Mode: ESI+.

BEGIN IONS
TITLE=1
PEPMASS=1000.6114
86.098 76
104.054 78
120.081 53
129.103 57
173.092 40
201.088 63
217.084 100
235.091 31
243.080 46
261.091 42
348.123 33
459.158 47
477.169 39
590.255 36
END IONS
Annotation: Low-mass fragments fit 173.092 C7H13N2O3+, 120.081 C8H10N+. Possible markers: 120.081 (phenylalanine immonium). RT = 4.5 min

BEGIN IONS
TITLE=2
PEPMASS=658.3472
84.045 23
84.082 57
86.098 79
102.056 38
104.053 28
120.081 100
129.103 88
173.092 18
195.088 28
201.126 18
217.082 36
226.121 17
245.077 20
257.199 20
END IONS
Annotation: Low-mass fragments fit 173.092 C7H13N2O3+, 120.081 C8H10N+. Possible markers: 120.081 (phenylalanine immonium). RT = 4.5 min

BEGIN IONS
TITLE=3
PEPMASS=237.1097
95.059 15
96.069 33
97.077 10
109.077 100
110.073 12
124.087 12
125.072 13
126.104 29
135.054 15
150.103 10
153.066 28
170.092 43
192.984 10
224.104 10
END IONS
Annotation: Low-mass fragments fit 170.092 C7H12N3O2+. RT = 0.2 min

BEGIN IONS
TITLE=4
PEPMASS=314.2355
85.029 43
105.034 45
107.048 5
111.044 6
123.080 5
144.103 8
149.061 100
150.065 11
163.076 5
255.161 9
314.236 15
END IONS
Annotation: Low-mass fragments fit 111.044 C6H7O2+. RT = 4.6 min

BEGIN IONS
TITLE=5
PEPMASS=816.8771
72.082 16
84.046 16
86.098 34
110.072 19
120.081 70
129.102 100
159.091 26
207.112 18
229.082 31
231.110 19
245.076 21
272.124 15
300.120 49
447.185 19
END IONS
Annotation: Low-mass fragments fit 159.091 C10H11N2+, 129.102 C6H13N2O+, 120.081 C8H10N+. Possible markers: 159.091 (tryptophan immonium), 120.081 (phenylalanine immonium). RT = 4.3 min

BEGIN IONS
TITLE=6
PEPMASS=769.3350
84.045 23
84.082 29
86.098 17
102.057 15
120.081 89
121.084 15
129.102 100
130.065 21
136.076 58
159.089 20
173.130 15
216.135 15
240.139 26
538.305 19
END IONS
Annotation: Low-mass fragments fit 136.076 C8H10NO+, 130.065 C9H8N+, 120.081 C8H10N+, 84.045 C4H6NO+. Possible markers: 136.076 (tyrosine immonium), 130.065 (indole methylene), 120.081 (phenylalanine immonium). RT = 4.2 min

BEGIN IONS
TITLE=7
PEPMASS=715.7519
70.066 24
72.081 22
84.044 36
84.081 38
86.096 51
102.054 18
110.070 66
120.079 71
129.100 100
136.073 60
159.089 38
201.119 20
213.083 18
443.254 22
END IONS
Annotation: Low-mass fragments fit 86.096 C5H12N+, 84.081 C5H10N+, 84.044 C4H6NO+, 72.081 C4H10N+, 70.066 C4H8N+. Possible markers: 86.096 (leucine or isoleucine immonium), 84.081 (lysine or pipecolate immonium), 84.044 (glutamate or glutamine fragment). RT = 4.7 min

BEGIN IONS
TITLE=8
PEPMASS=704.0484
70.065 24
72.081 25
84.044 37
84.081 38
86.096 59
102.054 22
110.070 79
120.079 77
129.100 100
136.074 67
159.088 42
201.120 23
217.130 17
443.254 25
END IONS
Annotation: Low-mass fragments fit 86.096 C5H12N+, 84.081 C5H10N+, 84.044 C4H6NO+, 72.081 C4H10N+, 70.065 C4H8N+. Possible markers: 86.096 (leucine or isoleucine immonium), 84.081 (lysine or pipecolate immonium), 84.044 (glutamate or glutamine fragment). RT = 4.7 min

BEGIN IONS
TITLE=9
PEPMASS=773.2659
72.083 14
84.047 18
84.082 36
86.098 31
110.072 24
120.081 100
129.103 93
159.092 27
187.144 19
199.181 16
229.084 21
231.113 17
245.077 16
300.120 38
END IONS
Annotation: Low-mass fragments fit 159.092 C10H11N2+, 120.081 C8H10N+. Possible markers: 159.092 (tryptophan immonium), 120.081 (phenylalanine immonium). RT = 4.3 min

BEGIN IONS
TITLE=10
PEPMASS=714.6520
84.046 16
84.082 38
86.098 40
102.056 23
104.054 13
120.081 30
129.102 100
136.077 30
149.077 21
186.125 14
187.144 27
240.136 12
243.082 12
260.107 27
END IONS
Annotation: Low-mass fragments fit 129.102 C6H13N2O+, 120.081 C8H10N+. Possible markers: 120.081 (phenylalanine immonium). RT = 4.0 min

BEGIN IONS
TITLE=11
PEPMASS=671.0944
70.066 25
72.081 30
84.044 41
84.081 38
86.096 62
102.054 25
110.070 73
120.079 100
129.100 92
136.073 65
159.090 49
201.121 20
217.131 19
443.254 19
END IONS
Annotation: Low-mass fragments fit 102.054 C4H8NO2+, 86.096 C5H12N+, 84.081 C5H10N+, 84.044 C4H6NO+. Possible markers: 86.096 (leucine or isoleucine immonium), 84.081 (lysine or pipecolate immonium), 84.044 (glutamate or glutamine fragment). RT = 4.7 min

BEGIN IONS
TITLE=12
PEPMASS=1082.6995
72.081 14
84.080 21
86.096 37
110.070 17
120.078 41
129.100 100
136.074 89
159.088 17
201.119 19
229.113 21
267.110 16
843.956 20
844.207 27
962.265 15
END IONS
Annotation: Low-mass fragments fit 86.096 C5H12N+, 84.080 C5H10N+, 72.081 C4H10N+. Possible markers: 86.096 (leucine or isoleucine immonium), 84.080 (lysine or pipecolate immonium). RT = 4.7 min

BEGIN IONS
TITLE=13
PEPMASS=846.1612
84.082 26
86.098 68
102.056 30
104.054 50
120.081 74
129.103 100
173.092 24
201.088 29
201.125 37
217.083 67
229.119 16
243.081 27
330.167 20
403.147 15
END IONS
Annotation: Low-mass fragments fit 173.092 C7H13N2O3+, 129.103 C6H13N2O+, 120.081 C8H10N+. Possible markers: 120.081 (phenylalanine immonium). RT = 4.5 min

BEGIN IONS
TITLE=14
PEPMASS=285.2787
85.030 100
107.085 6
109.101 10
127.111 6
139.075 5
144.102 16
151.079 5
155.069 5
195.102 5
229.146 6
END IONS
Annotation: Unassigned. RT = 4.1 min

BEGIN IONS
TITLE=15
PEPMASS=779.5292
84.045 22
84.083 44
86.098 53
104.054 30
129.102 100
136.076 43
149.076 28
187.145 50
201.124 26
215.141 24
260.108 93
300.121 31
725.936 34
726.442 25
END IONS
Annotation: Low-mass fragments fit 129.102 C6H13N2O+. RT = 4.0 min

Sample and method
Source: Rattus sp.
MS platform: maXis
Preparation in this study: C18 reversed-phase UHPLC with Bruker maXis Impact, positive polarity LC-MS/MS.
Extract: dilution 1X
Material: pelvic floor muscle
Dataset: Rat Pelvic Floor Muscles Test Dataset Upload 2
Tags: rat, pelvic floor muscles, pregnancy
